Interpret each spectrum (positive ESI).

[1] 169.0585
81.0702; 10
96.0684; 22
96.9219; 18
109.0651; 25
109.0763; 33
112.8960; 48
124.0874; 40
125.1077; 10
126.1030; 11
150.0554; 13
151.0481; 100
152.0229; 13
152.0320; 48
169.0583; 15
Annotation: Likely formula C5H10N2O3 ([M+Na]+, ion C5H10N2NaO3+). Retention time: 0.7 min.

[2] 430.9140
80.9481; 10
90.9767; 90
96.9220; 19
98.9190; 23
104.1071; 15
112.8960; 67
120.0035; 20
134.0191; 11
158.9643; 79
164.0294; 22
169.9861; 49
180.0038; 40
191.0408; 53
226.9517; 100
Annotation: Likely inorganic or metal-containing ion. Retention time: 0.6 min.

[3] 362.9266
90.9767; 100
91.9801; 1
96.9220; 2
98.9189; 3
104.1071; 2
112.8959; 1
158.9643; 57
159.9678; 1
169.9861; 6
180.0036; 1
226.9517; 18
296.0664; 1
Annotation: Probably not a sample metabolite as such: salt cluster ion, C5H5O10Na6+. Retention time: 0.6 min.

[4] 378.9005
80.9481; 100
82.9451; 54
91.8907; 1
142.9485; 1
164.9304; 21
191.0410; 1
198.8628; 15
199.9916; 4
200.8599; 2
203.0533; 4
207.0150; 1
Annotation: Likely inorganic or metal-containing ion. Retention time: 0.6 min.

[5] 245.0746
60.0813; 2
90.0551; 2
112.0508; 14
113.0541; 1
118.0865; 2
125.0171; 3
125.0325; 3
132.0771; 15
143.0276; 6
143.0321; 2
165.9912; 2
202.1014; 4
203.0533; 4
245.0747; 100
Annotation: Composition C7H14N2NaO6+; not identified further. This ion alone may not settle the call. Retention time: 0.7 min.

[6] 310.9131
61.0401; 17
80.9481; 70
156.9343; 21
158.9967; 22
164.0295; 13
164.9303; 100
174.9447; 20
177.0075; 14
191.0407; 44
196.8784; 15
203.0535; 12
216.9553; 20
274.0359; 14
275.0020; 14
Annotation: Likely inorganic or metal-containing ion. A better scan would help confirm this. Retention time: 0.6 min.

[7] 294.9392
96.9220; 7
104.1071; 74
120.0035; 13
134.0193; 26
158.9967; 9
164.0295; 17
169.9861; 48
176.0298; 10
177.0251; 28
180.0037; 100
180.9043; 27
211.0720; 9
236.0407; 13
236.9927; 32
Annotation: Likely inorganic or metal-containing ion. A better scan would help confirm this. Retention time: 0.6 min.

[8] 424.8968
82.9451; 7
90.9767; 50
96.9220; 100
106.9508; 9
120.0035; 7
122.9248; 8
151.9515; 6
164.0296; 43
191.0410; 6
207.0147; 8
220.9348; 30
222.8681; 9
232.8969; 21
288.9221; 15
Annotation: Likely inorganic or metal-containing ion. Retention time: 0.6 min.

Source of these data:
Sample origin: Rattus norvegicus
Instrument: Q Exactive
Sex: male
Title: Nicotine Feeding Response Metabolomics
Keywords: nicotine, untargetted metabolomics
